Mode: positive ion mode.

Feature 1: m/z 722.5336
100.1116 <0.02> C6H14N+
102.1291 <0.01>
184.0725 <0.20> C5H15NO4P+
185.0779 <0.01>
468.3469 <0.01> C23H51NO6P+
468.3749 <0.01>
579.5492 <0.01>
621.3259 <0.02>
623.3214 <0.01>
623.3493 <0.02>
663.3854 <0.01>
705.4551 <0.01>
722.5312 <1.00> C38H77NO9P+ precursor
Interpretation: Ion C38H77NO9P+, likely [M+H]+ of C38H76NO9P; structure open. Observed at 5.1 min.

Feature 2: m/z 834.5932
236.2367 <0.14> C16H30N+
264.2679 <0.07> C18H34N+
474.4681 <0.10> C32H60NO+
492.4784 <0.81> C32H62NO2+
510.4889 <0.16> C32H64NO3+
654.5333 <0.05> C38H72NO7+
816.5842 <1.00> C44H82NO12+
834.5948 <0.99> C44H84NO13+ precursor
Interpretation: Tentatively the lipid Hex2Cer 32:1;O2 (C44H83NO13, [M+H]+). Observed at 5.1 min.

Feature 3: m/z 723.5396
540.4756 <0.20>
664.4681 <0.34> C36H68NNaO6P+
723.5406 <1.00> C39H77N2NaO6P+ precursor
Interpretation: Tentatively the lipid SM 34:2;O2 (C39H77N2O6P, [M+Na]+). Observed at 5.2 min.

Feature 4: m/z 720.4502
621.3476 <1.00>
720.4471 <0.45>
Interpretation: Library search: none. Candidate ion formulas, none certain: C36H66NO13+ (92% of fragment height). Observed at 5.3 min.

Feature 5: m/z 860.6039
262.2542 <0.14> C18H32N+
500.4823 <0.07> C34H62NO+
518.4922 <0.60> C34H64NO2+
536.5094 <0.09>
800.5262 <0.03>
802.5285 <0.04> C42H76NO13+
802.5740 <0.03>
842.5981 <0.65> C46H84NO12+
860.6075 <1.00> C46H86NO13+ precursor
Interpretation: Tentatively the lipid Hex2Cer 34:2;O2 (C46H85NO13, [M+H]+). Observed at 5.3 min.

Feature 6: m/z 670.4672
119.0856 <0.19> C9H11+
413.3257 <0.05> C24H45O5+
519.3679 <0.04> C31H51O6+
533.3826 <0.11> C32H53O6+
653.4412 <1.00> C40H61O7+
670.4673 <0.56> C40H64NO7+ precursor
Interpretation: Ion C40H64NO7+, likely [M+NH4]+ of C40H60O7; structure open. Observed at 5.4 min.
Ranked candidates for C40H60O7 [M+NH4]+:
- CCCCCCCCCCCCCCCCCC(=O)OCC(O)C1OC(c2ccc(C)cc2)OC2COC(c3ccc(C)cc3)OC21, p=0.30
- CCCCCCCCCCCCCCCCCC(=O)OCC(O)C1OC(c2ccc(C)c(C)c2)OC2COC(c3ccccc3)OC21 (in silico), p=0.03
- CCCCCCCCCCCCCCCC(=O)OCC(O)C1OC(c2ccc(CC)cc2)OC2COC(c3ccc(CC)cc3)OC21 (in silico), p=0.03
- other, p=0.64

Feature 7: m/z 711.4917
528.4747 <0.55>
652.4667 <1.00> C41H64O6+•
Interpretation: Best ion formula, uncertain: C42H67N2O7+. Another ion of the same compound would help confirm this. Observed at 5.4 min.

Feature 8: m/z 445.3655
69.0725 <0.02>
81.0720 <0.02>
135.1169 <0.02> C10H15+
137.0627 <0.02>
139.0764 <0.08> C8H11O2+
151.0772 <0.02>
165.0907 <0.02> C10H13O2+
167.0699 <0.02> C9H11O3+
185.1173 <0.04> C10H17O3+
186.1245 <0.04>
191.1807 <0.02> C14H23+
193.0881 <0.03>
199.1098 <0.01>
217.1263 <0.02>
231.1416 <0.03>
263.1974 <0.02>
289.2876 <0.07> C21H37+
307.3006 <0.14> C21H39O+
316.2600 <0.01>
333.2452 <0.02>
385.3536 <0.02>
399.3653 <0.02>
403.3601 <0.03>
417.3723 <0.12> C28H49O2+
427.3625 <0.08>
428.3673 <0.05> C29H48O2+•
428.3872 <0.02>
445.3662 <1.00> C29H49O3+ precursor
Interpretation: Best ion formula, uncertain: C29H49O3+. A better scan would help confirm this. Observed at 5.4 min.

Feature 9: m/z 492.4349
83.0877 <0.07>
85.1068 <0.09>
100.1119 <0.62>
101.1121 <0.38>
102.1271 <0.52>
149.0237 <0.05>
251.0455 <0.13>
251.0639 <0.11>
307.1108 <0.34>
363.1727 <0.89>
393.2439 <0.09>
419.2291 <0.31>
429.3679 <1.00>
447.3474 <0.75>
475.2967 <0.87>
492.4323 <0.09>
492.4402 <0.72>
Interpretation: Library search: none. No confident formula. Small ions: 102.1271 C6H16N+, 100.1119 C6H14N+. Observed at 5.4 min.

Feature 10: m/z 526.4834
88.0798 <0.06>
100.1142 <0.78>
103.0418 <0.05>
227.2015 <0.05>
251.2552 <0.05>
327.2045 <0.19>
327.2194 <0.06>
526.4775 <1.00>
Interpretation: Ion formula C32H64NO4+; adduct and structure open. A better scan would help confirm this. Observed at 5.4 min.

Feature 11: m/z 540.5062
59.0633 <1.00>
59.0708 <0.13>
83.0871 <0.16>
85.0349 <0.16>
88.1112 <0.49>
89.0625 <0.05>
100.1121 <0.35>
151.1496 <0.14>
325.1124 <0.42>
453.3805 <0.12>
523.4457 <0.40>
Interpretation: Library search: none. No confident formula. Small ions: 100.1121 C6H14N+, 88.1112 C5H14N+. Observed at 5.5 min.

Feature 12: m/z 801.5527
203.1436 <0.08> C14H19O+
219.1742 <1.00> C15H23O+
728.4633 <0.10> C44H62N3O6+
784.5244 <0.41> C48H70N3O6+
801.5502 <0.61> C48H73N4O6+ precursor
Interpretation: [M+NH4]+ of C48H69N3O6; best candidate, uncertain: Irganox 3114, CC(C)(C)c1cc(Cn2c(=O)n(Cc3cc(C(C)(C)C)c(O)c(C(C)(C)C)c3)c(=O)n(Cc3cc(C(C)(C)C)c(O)c(C(C)(C)C)c3)c2=O)cc(C(C)(C)C)c1O. Class: Benzene and substituted derivatives. Observed at 5.5 min.
Ranked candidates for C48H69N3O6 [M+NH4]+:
- Irganox 3114, CC(C)(C)c1cc(Cn2c(=O)n(Cc3cc(C(C)(C)C)c(O)c(C(C)(C)C)c3)c(=O)n(Cc3cc(C(C)(C)C)c(O)c(C(C)(C)C)c3)c2=O)cc(C(C)(C)C)c1O, p=0.66
- other, p=0.34

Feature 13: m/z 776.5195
146.9811 <0.01>
184.0730 <0.02> C5H15NO4P+
571.4666 <0.01>
593.4545 <0.13>
689.5476 <0.02>
689.5801 <0.01>
717.4449 <0.14> C41H66O8P+
776.5209 <1.00> C44H75NO8P+ precursor
Interpretation: Tentatively the lipid PC 36:7 (C44H74NO8P, [M+H]+). Observed at 5.6 min.

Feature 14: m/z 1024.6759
264.2689 <0.13> C18H34N+
502.4966 <0.09> C34H64NO+
520.5085 <0.72>
538.5156 <0.13>
682.5585 <0.10> C40H76NO7+
844.6136 <0.21> C46H86NO12+
862.6224 <0.08> C46H88NO13+
862.6585 <0.04> C47H92NO12+
1006.6723 <0.76> C52H96NO17+
1024.6814 <1.00> C52H98NO18+ precursor
Interpretation: Tentatively iGb3Cer d18:1/16:0, CCCCCCCCCCCCCC=CC(O)C(COC1OC(CO)C(OC2OC(CO)C(O)C(OC3OC(CO)C(O)C(O)C3O)C2O)C(O)C1O)NC(=O)CCCCCCCCCCCCCCC or a related isomer (C52H97NO18, [M+H]+). Class: Sphingolipids. Observed at 5.6 min.
Ranked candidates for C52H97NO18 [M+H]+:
- CCCCCCCCCCCCCC=CC(O)C(COC1OC(CO)C(OC2OC(CO)C(OC3OC(CO)C(O)C(O)C3O)C(O)C2O)C(O)C1O)NC(=O)CCCCCCCCCCCCCCC, p=0.27
- iGb3Cer d18:1/16:0, CCCCCCCCCCCCCC=CC(O)C(COC1OC(CO)C(OC2OC(CO)C(O)C(OC3OC(CO)C(O)C(O)C3O)C2O)C(O)C1O)NC(=O)CCCCCCCCCCCCCCC, p=0.07
- CCCCCCCCCCCCCC=CC(O)C(COC1OC(COC2OC(COC3OC(CO)C(O)C(O)C3O)C(O)C(O)C2O)C(O)C(O)C1O)NC(=O)CCCCCCCCCCCCCCC, p=0.04
- other, p=0.62

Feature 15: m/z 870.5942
184.0725 <0.11> C5H15NO4P+
502.3277 <0.02> C26H49NO6P+
503.3343 <0.01>
574.4990 <0.01>
595.4683 <0.01>
615.2841 <0.01>
687.5200 <0.01>
751.4120 <0.01>
756.5410 <0.02>
757.5529 <0.01> C46H78O6P+
778.5286 <0.02>
783.5608 <0.04>
804.5161 <0.01>
810.4820 <0.02>
810.5400 <0.01> C48H77NO7P+
810.5778 <0.01> C49H81NO6P+
812.5453 <0.01>
812.5701 <0.01>
812.6117 <0.01>
839.5300 <0.01>
848.5341 <0.01>
852.6154 <0.01>
870.5958 <1.00> C51H85NO8P+ precursor
Interpretation: Best ion formula, uncertain: C51H85NO8P+. Observed at 5.7 min.

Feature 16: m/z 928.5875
651.5326 <1.00>
911.5641 <0.11> C49H84O13P+
Interpretation: Tentatively the lipid PI 40:6 (C49H83O13P, [M+NH4]+). Observed at 5.8 min.

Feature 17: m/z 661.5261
264.2692 <0.10> C18H34N+
280.2639 <0.04> C18H34NO+
502.4973 <0.36> C34H64NO+
520.5089 <1.00> C34H66NO2+
600.4744 <0.05> C34H67NO5P+
643.5153 <0.14> C36H72N2O5P+
661.5270 <0.78> C36H74N2O6P+ precursor
Interpretation: Probably PE-Cer 34:1;O2, C36H73N2O6P, as [M+H]+. Observed at 5.9 min.

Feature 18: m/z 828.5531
184.0723 <0.33>
185.0753 <0.05>
623.5029 <0.02>
645.4829 <0.18>
769.4755 <0.20> C43H71NaO8P+
810.6557 <0.02>
828.5482 <1.00> C46H80NNaO8P+ precursor
Interpretation: Best ion formula, uncertain: C46H80NNaO8P+. Class: Glycerophospholipids. Observed at 6.0 min.

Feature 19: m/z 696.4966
203.1782 <0.02> C15H23+
238.2537 <0.02> C16H32N+
269.2263 <0.02> C20H29+
336.2313 <0.16>
361.2747 <0.34> C23H37O3+
484.2738 <0.02>
555.4760 <0.10> C37H63O3+
678.4780 <0.02>
696.4952 <1.00> C39H71NO7P+ precursor
Interpretation: Tentatively the lipid PE O-34:5 (C39H70NO7P, [M+H]+). Observed at 6.0 min.

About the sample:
Sample origin: Homo sapiens
Study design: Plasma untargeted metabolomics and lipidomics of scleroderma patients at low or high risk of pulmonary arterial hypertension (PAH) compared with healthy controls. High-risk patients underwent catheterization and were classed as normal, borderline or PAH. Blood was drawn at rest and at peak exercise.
Sample metadata: treatment: rest; clinical group: scleroderma, high risk, borderline pulmonary pressures; material: plasma; method: reversed-phase LC-MS, positive mode, QTOF
Title: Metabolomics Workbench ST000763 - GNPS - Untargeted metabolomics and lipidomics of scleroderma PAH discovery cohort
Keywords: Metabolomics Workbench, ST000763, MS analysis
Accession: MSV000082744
